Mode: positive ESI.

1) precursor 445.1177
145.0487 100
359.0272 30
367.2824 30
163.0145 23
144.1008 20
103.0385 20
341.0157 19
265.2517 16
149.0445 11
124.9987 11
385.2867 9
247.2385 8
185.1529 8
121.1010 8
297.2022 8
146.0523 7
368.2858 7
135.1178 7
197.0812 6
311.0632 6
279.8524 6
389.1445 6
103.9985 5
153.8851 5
Reads as siloxane background ion. RT = 1068 s

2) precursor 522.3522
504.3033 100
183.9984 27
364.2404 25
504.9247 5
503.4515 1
The ion is C26H53NO7P+. A better scan would help confirm this. Much of the strong signal is not assigned to this ion. RT = 1071 s

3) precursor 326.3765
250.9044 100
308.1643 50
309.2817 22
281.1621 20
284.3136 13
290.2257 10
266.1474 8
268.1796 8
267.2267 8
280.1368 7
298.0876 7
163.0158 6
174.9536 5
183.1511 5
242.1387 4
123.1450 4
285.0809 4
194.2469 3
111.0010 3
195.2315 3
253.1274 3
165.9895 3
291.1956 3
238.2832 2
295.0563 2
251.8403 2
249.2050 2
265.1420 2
Tentative composition C22H48N+. RT = 1080 s

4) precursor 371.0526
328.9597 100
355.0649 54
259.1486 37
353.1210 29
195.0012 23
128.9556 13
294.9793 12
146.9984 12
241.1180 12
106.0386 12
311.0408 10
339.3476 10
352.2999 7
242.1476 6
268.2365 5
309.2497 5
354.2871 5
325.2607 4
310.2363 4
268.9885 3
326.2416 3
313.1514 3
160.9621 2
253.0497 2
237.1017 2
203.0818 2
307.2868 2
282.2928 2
Reads as metal adduct ion. A better scan would help confirm this. RT = 1081 s

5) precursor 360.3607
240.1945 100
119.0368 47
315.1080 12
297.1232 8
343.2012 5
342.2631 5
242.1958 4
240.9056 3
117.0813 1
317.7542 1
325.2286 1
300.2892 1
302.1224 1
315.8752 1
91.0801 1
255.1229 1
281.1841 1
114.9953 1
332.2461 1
The ion is C25H46N+. A better scan would help confirm this. Much of the strong signal is not assigned to this ion. RT = 1083 s

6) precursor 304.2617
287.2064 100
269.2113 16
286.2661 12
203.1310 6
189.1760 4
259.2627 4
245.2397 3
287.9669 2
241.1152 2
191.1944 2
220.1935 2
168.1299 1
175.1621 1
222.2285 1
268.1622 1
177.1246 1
The ion is C20H34NO+. A better scan would help confirm this. Much of the strong signal is not assigned to this ion. RT = 1085 s

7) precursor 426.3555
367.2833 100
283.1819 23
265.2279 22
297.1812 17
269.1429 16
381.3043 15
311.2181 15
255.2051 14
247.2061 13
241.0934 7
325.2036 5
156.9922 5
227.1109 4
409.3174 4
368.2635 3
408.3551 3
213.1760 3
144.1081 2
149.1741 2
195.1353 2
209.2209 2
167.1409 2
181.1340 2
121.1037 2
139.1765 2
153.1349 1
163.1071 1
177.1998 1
Tentative composition C25H48NO4+. RT = 1088 s

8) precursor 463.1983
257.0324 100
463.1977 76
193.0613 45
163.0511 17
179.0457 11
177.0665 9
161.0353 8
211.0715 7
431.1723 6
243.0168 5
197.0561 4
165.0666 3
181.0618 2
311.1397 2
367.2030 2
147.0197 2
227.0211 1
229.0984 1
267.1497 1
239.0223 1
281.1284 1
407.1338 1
Ranked ion formulas (unconfirmed): C21H37O7P2+ 0.22. RT = 1096 s

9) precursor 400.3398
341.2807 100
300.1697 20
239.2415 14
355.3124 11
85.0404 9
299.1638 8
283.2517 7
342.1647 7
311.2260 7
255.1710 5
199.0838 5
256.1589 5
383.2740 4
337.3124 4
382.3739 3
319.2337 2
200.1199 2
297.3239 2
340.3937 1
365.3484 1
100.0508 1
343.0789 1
Tentative composition C23H46NO4+. Much of the strong signal is not assigned to this ion. RT = 1098 s

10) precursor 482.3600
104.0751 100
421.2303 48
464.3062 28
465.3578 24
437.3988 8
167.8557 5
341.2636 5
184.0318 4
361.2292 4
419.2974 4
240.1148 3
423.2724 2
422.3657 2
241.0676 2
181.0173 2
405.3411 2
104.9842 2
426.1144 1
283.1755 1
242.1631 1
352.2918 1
Likely the lipid LPC O-16:0 (C24H52NO6P, [M+H]+). A better scan would help confirm this. RT = 1100 s

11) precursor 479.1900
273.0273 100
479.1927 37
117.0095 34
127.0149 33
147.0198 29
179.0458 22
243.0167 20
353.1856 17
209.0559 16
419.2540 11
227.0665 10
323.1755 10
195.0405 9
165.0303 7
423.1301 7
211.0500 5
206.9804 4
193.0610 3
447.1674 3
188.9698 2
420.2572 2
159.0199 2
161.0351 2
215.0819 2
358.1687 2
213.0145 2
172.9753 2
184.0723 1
C21H37O8P2+; most likely C21H36O8P2 as [M+H]+. No structure assigned. RT = 1100 s.
Candidates for C21H36O8P2 [M+H]+, with the chance of each: COP(=O)(OC)OCC1(CO)COP(Oc2ccc(C(C)(C)C)cc2C(C)(C)C)OC1 (in silico) (0.13); something else (0.87)
Assigned peaks: 127.0149 = C2H8O4P+; 147.0198 = C5H8O3P+; 165.0303 = C5H10O4P+; 179.0458 = C6H12O4P+; 195.0405 = C6H12O5P+; 209.0559 = C7H14O5P+; 211.0500 = C10H12O3P+; 243.0167 = C6H13O6P2+; 273.0273 = C7H15O7P2+; 323.1755 = C18H28O3P+; 353.1856 = C19H30O4P+; 423.1301 = C17H29O8P2+; 479.1927 = C21H37O8P2+ (precursor)

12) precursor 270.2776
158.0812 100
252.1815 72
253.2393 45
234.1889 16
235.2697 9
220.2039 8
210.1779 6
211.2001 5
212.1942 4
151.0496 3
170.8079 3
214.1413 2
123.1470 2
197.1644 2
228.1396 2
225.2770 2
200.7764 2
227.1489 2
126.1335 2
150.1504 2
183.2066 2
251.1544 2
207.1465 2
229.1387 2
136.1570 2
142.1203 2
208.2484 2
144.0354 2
Tentative composition C17H36NO+. Much of the strong signal is not assigned to this ion. RT = 1107 s

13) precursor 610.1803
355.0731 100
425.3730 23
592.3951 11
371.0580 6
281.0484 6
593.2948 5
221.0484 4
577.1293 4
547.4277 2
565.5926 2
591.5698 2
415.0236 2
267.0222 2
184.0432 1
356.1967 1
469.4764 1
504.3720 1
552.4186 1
Reads as siloxane background ion. A better scan would help confirm this. RT = 1120 s

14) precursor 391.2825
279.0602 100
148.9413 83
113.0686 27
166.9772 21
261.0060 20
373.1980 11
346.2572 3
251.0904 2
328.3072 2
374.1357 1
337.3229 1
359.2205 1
Tentative composition C24H39O4+. A better scan would help confirm this. Much of the strong signal is not assigned to this ion. RT = 1124 s

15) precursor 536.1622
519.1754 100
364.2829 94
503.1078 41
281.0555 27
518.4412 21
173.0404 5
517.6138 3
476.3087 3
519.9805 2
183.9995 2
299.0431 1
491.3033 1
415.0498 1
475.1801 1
Reads as siloxane background ion. A better scan would help confirm this. RT = 1127 s

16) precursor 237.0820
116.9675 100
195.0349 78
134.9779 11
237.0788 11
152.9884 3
Probably not a sample metabolite as such: calcium adduct ion, CaC8H21O3S+. RT = 1134 s

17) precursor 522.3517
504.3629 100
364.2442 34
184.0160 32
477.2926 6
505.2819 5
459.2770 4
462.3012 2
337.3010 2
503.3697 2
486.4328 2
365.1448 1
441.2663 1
The ion is C26H53NO7P+. A better scan would help confirm this. Much of the strong signal is not assigned to this ion. RT = 1141 s

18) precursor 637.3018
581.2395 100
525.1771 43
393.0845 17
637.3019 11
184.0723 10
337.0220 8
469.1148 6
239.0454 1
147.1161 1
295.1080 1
Ranked ion formulas (unconfirmed): C29H49O15+ 0.81. If right, neutral C29H48O15, [M+H]+. Under C29H49O15+: fragments: 581.2395 C25H41O15+, 525.1771 C21H33O15+, 469.1148 C17H25O15+, 393.0845 C11H21O15+, 337.0220 C7H13O15+. Mass differences fit C4H8 to 581.2395. RT = 1147 s

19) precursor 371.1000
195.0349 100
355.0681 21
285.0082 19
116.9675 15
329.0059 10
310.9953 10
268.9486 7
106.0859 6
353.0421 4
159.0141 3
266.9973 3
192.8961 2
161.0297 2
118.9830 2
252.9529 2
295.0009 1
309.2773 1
Reads as siloxane background ion. A better scan would help confirm this. RT = 1148 s

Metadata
Species: Mus musculus
Acquired on: LTQ Orbitrap Velos
Preparation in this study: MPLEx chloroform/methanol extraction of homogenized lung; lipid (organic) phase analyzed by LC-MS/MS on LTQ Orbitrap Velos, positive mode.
Time: 7 days
Material: lung
Method: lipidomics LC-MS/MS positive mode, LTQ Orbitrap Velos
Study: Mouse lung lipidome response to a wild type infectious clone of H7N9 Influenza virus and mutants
Keywords: omics, lipidomics, H7N9
Repository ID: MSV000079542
